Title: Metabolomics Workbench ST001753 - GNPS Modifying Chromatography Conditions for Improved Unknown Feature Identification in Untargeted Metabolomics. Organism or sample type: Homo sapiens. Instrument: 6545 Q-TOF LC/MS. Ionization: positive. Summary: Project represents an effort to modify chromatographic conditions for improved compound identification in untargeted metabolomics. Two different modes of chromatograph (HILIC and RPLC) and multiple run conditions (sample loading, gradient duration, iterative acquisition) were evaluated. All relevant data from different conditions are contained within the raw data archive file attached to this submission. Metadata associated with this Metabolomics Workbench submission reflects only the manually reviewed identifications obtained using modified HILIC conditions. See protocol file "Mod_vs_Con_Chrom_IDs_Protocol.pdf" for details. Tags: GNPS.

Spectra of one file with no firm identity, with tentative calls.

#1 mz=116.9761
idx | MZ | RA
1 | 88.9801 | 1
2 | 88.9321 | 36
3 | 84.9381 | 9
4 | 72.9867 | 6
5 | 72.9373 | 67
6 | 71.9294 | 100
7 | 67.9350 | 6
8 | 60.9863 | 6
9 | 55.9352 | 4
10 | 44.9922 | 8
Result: Likely inorganic or metal-containing ion. Estimated probability 0.80.

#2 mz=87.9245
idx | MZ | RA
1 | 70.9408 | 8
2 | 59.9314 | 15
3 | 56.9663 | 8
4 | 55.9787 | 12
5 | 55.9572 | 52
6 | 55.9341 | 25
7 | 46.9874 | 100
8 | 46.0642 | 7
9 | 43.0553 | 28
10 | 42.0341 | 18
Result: Likely inorganic or metal-containing ion. Estimated probability 0.80.

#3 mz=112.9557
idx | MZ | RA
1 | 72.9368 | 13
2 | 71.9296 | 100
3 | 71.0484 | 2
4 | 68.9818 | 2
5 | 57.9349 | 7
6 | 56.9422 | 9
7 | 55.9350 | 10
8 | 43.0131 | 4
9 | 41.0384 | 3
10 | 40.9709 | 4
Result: Likely inorganic or metal-containing ion. Estimated probability 0.80.

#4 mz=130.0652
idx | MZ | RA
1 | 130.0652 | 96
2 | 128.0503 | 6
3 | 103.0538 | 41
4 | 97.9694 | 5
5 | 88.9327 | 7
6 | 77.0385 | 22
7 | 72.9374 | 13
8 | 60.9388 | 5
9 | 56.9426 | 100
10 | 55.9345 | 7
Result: Ion formula probably C9H8N+. This spectrum alone may not be enough to confirm it.

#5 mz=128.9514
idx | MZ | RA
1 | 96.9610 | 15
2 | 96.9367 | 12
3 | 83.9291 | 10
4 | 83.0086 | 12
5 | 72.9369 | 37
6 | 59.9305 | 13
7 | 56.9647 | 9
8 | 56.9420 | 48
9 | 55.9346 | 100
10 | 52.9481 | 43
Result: Likely inorganic or metal-containing ion. Estimated probability 0.80.

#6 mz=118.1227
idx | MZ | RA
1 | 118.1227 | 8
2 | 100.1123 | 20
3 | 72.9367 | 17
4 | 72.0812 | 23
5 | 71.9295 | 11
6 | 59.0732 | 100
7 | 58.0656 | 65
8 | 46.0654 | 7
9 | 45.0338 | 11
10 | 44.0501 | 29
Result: Likely N,N-Diethylethanolamine, CCN(CC)CCO (C6H15NO, [M+H]+). Class: Organonitrogen compounds. Estimated probability 0.78.
Candidates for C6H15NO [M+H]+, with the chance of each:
0.78 N,N-Diethylethanolamine, CCN(CC)CCO
0.22 something else

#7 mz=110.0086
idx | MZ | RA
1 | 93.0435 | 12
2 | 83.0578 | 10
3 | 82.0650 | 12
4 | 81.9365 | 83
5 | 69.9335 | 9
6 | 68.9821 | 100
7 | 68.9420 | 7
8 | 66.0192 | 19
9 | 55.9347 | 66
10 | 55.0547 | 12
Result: Likely inorganic or metal-containing ion. Estimated probability 0.80.

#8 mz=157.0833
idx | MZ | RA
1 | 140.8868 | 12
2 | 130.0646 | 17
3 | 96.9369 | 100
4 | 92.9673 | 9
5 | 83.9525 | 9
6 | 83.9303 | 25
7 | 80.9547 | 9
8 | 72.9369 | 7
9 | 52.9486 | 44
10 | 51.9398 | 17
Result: Likely inorganic or metal-containing ion. Estimated probability 0.80.

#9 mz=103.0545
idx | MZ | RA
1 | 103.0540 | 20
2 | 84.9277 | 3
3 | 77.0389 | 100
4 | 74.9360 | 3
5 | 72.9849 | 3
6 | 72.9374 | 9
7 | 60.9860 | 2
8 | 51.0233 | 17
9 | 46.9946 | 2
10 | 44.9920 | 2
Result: Ion formula probably C8H7+. Estimated probability 0.81.

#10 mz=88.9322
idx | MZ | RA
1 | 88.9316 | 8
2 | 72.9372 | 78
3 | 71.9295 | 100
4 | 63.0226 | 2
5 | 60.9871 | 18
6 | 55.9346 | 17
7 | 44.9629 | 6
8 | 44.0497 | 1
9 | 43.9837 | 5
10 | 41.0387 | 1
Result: Likely inorganic or metal-containing ion. Estimated probability 0.80.

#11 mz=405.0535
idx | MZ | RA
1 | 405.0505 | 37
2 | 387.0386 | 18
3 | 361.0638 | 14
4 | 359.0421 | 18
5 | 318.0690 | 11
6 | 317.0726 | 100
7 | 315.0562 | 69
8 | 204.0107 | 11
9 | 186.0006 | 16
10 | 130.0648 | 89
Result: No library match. No formula scored well. Precursor loses CO2 to 361.0638. Small ions: 130.0648 C9H8N+.

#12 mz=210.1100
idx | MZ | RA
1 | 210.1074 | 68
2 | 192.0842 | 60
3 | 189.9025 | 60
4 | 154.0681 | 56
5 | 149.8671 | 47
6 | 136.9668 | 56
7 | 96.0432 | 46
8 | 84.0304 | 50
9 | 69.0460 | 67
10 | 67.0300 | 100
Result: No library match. No formula scored well.

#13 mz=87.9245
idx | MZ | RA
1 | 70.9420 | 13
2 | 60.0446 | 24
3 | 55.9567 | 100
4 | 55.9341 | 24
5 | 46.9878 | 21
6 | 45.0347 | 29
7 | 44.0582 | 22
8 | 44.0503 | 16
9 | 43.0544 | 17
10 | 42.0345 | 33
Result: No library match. No formula scored well.

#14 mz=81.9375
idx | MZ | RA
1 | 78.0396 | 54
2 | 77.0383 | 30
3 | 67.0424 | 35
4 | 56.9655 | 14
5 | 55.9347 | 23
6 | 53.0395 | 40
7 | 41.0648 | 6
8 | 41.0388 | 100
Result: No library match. No formula scored well.

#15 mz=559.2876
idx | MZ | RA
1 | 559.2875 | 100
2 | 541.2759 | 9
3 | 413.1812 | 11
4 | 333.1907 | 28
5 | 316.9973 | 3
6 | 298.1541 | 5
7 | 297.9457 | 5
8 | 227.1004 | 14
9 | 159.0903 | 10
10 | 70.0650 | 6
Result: Ion formula probably C27H39N6O7+. Estimated probability 0.88.
Candidates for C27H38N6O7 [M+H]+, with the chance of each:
0.11 NCCCCC(NC(=O)C(Cc1c[nH]c2ccccc12)NC(=O)C(CCC(=O)O)NC(=O)C1CCCN1)C(=O)O (in silico)
0.03 NCCCCC(NC(=O)C(CCC(=O)O)NC(=O)C1CCCN1)C(=O)NC(Cc1c[nH]c2ccccc12)C(=O)O (in silico)
0.86 something else

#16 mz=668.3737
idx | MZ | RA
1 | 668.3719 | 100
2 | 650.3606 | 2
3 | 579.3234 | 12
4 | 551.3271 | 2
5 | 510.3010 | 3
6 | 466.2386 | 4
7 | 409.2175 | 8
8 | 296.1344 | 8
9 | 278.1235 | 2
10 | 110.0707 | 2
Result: C29H50N9O9+; most likely C29H49N9O9 as [M+H]+. No structure assigned. Class: Polypeptides. Estimated probability 0.87.

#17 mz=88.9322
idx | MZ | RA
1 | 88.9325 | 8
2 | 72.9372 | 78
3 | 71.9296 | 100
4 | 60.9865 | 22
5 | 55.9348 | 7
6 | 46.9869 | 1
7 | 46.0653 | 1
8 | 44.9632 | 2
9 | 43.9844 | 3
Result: Likely inorganic or metal-containing ion. Estimated probability 0.80.

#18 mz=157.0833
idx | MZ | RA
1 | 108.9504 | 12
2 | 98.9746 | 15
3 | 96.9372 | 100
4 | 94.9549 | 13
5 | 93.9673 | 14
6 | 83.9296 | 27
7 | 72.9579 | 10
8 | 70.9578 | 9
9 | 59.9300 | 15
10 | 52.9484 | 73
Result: Likely inorganic or metal-containing ion. Estimated probability 0.80.

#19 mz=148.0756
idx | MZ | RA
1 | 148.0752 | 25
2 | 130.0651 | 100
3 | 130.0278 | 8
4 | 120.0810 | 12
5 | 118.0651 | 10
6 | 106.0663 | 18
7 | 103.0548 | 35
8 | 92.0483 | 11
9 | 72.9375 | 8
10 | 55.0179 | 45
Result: C9H10NO+; most likely C9H9NO as [M+H]+. No structure assigned. Estimated probability 0.71.

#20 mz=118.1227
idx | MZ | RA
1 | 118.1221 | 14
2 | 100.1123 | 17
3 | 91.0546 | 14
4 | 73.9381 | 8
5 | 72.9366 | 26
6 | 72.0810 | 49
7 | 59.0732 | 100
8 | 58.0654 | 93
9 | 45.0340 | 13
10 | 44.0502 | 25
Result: Likely N,N-Diethylethanolamine, CCN(CC)CCO (C6H15NO, [M+H]+). Class: Organonitrogen compounds. Estimated probability 0.78.
Candidates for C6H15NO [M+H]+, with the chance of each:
0.78 N,N-Diethylethanolamine, CCN(CC)CCO
0.22 something else

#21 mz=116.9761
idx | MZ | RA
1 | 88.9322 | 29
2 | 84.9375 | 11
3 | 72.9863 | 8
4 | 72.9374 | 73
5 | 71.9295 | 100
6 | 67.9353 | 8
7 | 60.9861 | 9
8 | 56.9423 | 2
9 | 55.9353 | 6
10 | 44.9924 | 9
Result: Likely inorganic or metal-containing ion. Estimated probability 0.80.

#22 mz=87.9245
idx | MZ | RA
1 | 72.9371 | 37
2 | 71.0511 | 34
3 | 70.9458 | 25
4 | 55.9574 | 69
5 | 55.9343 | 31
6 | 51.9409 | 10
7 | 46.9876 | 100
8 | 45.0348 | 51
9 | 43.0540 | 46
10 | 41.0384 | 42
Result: Likely inorganic or metal-containing ion. Estimated probability 0.80.

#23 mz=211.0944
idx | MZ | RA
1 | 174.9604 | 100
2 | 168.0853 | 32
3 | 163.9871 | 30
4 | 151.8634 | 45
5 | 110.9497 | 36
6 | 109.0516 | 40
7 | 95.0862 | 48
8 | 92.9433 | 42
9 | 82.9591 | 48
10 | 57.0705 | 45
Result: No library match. No formula scored well.

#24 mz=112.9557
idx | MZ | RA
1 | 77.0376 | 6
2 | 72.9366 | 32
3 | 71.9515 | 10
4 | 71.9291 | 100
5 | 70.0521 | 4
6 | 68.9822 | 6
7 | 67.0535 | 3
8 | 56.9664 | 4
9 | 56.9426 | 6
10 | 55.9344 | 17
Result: Likely inorganic or metal-containing ion. Estimated probability 0.80.

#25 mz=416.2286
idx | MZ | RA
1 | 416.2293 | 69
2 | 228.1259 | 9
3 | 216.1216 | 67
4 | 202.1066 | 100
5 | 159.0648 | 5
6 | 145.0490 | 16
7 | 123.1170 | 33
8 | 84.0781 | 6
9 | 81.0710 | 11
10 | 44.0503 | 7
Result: C20H34NO8+; most likely C20H33NO8 as [M+H]+. No structure assigned. Estimated probability 0.89.
Candidates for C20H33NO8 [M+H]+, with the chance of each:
0.17 COC(=O)CCC(=O)OCCN1C(C)(C)CC(OC(=O)CCC(=O)O)CC1(C)C (in silico)
0.83 something else

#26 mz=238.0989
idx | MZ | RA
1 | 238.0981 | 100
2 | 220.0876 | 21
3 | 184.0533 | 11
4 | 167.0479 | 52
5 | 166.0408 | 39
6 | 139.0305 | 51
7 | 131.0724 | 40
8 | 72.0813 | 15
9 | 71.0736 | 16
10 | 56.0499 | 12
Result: [M+H-H2O]+ of C13H18ClNO2; best candidate, uncertain: Radafaxine, CC1NC(C)(C)COC1(O)c1cccc(Cl)c1. Class: Oxazinanes. Estimated probability 0.66.
Candidates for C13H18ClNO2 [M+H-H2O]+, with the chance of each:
0.66 Radafaxine, CC1NC(C)(C)COC1(O)c1cccc(Cl)c1
0.23 hydroxybupropion, CC(NC(C)(C)CO)C(=O)c1cccc(Cl)c1
0.11 something else

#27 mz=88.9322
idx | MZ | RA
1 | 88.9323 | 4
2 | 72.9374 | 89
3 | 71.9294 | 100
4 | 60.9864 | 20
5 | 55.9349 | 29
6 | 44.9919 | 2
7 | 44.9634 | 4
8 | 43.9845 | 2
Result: Likely inorganic or metal-containing ion. Estimated probability 0.80.

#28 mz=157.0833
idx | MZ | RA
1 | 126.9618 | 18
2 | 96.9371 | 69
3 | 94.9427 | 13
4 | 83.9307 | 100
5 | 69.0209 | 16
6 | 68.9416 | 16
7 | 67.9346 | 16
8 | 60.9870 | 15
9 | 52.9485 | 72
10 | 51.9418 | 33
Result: Likely inorganic or metal-containing ion. Estimated probability 0.80.

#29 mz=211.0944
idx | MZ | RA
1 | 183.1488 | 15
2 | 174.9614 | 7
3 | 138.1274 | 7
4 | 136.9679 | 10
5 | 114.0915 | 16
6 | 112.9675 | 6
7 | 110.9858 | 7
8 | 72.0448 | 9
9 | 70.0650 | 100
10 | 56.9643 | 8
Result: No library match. No formula scored well. Small ions: 72.0448 C3H6NO+, 70.0650 C4H8N+.

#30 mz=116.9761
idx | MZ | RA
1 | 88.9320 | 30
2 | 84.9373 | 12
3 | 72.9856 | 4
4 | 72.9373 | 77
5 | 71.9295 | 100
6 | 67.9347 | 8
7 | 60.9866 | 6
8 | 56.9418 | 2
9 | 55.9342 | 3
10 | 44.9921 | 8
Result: Likely inorganic or metal-containing ion. Estimated probability 0.80.

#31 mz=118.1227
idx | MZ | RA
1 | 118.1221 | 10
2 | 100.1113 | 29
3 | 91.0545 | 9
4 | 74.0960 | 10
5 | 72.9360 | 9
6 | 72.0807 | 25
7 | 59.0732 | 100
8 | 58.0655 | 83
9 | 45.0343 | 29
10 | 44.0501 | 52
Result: Likely N,N-Diethylethanolamine, CCN(CC)CCO (C6H15NO, [M+H]+). Class: Organonitrogen compounds. Estimated probability 0.79.
Candidates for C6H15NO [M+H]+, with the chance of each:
0.79 N,N-Diethylethanolamine, CCN(CC)CCO
0.21 something else

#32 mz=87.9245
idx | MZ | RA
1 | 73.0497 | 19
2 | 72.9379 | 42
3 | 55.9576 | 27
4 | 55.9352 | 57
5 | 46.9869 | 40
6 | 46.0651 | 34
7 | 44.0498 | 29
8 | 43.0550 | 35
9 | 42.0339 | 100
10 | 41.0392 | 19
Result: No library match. No formula scored well.

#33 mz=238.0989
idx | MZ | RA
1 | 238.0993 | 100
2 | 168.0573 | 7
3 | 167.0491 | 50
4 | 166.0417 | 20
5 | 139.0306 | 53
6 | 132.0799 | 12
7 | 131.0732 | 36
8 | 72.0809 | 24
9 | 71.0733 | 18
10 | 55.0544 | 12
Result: [M+H-H2O]+ of C13H18ClNO2; best candidate, uncertain: Radafaxine, CC1NC(C)(C)COC1(O)c1cccc(Cl)c1. Class: Oxazinanes. Estimated probability 0.66.
Candidates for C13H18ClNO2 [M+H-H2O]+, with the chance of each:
0.66 Radafaxine, CC1NC(C)(C)COC1(O)c1cccc(Cl)c1
0.23 hydroxybupropion, CC(NC(C)(C)CO)C(=O)c1cccc(Cl)c1
0.11 something else

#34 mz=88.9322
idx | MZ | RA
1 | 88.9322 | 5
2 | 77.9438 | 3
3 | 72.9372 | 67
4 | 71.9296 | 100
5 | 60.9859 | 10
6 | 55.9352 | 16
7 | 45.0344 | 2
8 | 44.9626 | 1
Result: Likely inorganic or metal-containing ion. Estimated probability 0.80.
